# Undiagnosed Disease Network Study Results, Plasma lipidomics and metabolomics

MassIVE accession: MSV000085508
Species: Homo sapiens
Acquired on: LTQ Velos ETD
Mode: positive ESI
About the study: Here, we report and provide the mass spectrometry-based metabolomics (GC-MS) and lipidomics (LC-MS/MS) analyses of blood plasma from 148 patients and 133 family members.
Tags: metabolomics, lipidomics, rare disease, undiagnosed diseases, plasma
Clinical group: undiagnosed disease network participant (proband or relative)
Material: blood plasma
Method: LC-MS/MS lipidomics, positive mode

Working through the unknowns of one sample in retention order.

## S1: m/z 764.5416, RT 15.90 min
Intense, 30-100%: 194.9630 570.5447 [C35H72NO4+ (C5H7O6P lost)] 592.5366
Faint, 0-10%: 522.4030 569.6376 591.7655 610.5469
What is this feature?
Tentative composition C40H79NO10P+. This scan alone may not settle the call. Estimated probability 0.73.

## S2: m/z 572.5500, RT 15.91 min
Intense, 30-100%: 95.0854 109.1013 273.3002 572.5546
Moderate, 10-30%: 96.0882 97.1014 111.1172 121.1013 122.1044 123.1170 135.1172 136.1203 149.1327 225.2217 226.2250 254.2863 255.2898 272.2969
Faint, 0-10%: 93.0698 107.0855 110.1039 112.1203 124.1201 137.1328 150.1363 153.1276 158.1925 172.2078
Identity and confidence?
By mass alone: 153.1276 C10H17O+, 149.1327 C11H17+, 137.1328 C10H17+, 135.1172 C10H15+, 123.1170 C9H15+, 121.1013 C9H13+, 111.1172 C8H15+, 109.1013 C8H13+, 107.0855 C8H11+, 97.1014 C7H13+, 95.0854 C7H11+, 93.0698 C7H9+. No confident formula. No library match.

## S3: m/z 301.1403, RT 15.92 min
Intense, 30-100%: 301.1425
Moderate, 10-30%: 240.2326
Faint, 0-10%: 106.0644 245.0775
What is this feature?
Tentative composition C16H22NaO4+.

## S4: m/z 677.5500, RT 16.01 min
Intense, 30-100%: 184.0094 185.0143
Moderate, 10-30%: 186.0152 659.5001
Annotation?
Tentative composition C37H76N2O6P+. What was isolated is the M+2 isotope of that ion.

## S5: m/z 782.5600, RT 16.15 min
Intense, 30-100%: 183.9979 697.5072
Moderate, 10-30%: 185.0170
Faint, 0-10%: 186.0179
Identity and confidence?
Tentative composition C44H79NO8P+. What was isolated is the M+2 isotope of that ion.

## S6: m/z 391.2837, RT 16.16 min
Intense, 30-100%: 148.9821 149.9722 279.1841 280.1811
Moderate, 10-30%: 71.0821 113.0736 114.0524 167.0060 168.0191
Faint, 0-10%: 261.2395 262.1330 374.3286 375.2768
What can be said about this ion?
Tentative composition C24H39O4+. This scan alone may not settle the call. Some main peaks are unassigned, so the spectrum may be mixed.

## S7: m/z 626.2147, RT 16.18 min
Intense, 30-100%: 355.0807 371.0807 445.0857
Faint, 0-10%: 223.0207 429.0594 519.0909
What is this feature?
Likely siloxane background ion. This scan alone may not settle the call. Estimated probability 0.93.

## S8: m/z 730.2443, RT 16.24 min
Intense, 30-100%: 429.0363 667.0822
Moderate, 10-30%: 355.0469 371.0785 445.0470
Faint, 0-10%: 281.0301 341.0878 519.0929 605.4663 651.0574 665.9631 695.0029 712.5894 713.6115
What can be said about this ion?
Likely siloxane background ion. This scan alone may not settle the call. Estimated probability 0.93.

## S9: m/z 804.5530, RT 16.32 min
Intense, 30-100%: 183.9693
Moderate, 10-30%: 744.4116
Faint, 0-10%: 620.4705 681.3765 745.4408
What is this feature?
Tentative composition C46H79NO8P+. This scan alone may not settle the call. Some main peaks are unassigned, so the spectrum may be mixed.

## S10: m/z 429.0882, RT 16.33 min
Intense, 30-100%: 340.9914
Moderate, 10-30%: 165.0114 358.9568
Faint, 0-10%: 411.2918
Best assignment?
Likely siloxane background ion. This scan alone may not settle the call. Estimated probability 0.93.

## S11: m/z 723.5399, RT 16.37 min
Intense, 30-100%: 540.4755 664.4680 [C36H68NNaO6P+ (C3H9N lost)]
Moderate, 10-30%: 146.9819 [C2H5NaO4P+]
Faint, 0-10%: 723.5430 [C39H77N2NaO6P+ (precursor)]
Best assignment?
A weak lead: SM 34:2;O2, C39H77N2O6P, [M+Na]+. Estimated probability 0.55.

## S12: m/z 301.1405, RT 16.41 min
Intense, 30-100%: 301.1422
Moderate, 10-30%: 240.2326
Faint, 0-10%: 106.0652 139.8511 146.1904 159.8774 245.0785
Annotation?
Tentative composition C16H22NaO4+.

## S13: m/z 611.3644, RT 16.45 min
Intense, 30-100%: 499.2396 [C32H36O3P+ (C8H16 lost)]
Moderate, 10-30%: 443.1774 [C28H28O3P+ (C12H24 lost)] 555.3027 [C36H44O3P+ (C4H8 lost)]
What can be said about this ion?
Tentative composition C40H52O3P+. Likely class: Benzene and substituted derivatives. Estimated probability 0.66.
Candidates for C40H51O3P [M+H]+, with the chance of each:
CC(C)(C)c1ccc(OP(Oc2ccc(-c3ccccc3)cc2)Oc2ccc(C(C)(C)C)cc2C(C)(C)C)c(C(C)(C)C)c1 (in silico): 0.10
something else: 0.90

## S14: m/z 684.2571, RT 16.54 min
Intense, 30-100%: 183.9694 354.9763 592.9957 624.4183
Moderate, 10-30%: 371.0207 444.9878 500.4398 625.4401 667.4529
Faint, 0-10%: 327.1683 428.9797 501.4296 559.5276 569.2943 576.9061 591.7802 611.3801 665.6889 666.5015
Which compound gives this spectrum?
Likely siloxane background ion. This scan alone may not settle the call. Estimated probability 0.93.

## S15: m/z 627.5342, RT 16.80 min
Intense, 30-100%: 341.3056 [C21H41O3+] 627.5356 [C41H71O4+ (precursor)]
Moderate, 10-30%: 91.0541 [C7H7+] 93.0698 [C7H9+] 95.0854 [C7H11+] 105.0700 [C8H9+] 109.1013 [C8H13+] 119.0858 [C9H11+] 123.1170 [C9H15+] 133.1015 [C10H13+] 203.1800 [C15H23+] 395.3163 [C24H43O4+]
Faint, 0-10%: 97.1011 [C7H13+] 107.0856 [C8H11+] 111.1170 [C8H15+] 117.0701 [C9H9+] 121.1014 [C9H13+] 131.0858 [C10H11+] 135.1172 [C10H15+] 137.1328 [C10H17+] 145.1015 [C11H13+] 147.1172 [C11H15+] 157.1015 [C12H13+] 161.1329 [C12H17+] 171.1172 [C13H15+] 175.1486 [C13H19+] 267.2688 [C18H35O+] 269.2268 [C20H29+]
What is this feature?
Tentative composition C41H71O4+.
